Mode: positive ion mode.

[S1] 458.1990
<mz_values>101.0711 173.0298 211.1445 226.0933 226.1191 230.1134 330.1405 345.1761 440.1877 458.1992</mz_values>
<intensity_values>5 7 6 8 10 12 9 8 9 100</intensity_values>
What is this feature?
Losses from the precursor: H2O to 440.1877. Low-mass fragments fit 101.0711 C4H9N2O+. Tentative formulas, best first: C17H28N7O8+ (score 0.34, explains 96%). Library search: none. Elutes at 78 s.

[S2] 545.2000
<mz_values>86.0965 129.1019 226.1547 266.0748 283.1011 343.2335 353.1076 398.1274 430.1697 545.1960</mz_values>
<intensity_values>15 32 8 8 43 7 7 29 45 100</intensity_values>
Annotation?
Low-mass fragments fit 86.0965 C5H12N+. Possible markers: 86.0965 (leucine or isoleucine immonium). Tentative formulas, best first: C27H30N4NaO7+ (score 0.21, explains 80%). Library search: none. Elutes at 91 s.

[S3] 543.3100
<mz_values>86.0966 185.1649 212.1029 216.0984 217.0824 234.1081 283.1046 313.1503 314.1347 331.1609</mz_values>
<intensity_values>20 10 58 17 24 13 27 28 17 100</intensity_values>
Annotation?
Low-mass fragments fit 86.0966 C5H12N+. Possible markers: 86.0966 (leucine or isoleucine immonium). Formula: undetermined. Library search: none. Elutes at 90 s.

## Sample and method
Listed for the study as a whole: Pseudomonas, Bacillus
Acquired on: Q Exactive
Time: 24 h
Medium: LB agar
Project: Pseud Bac timecourse 2
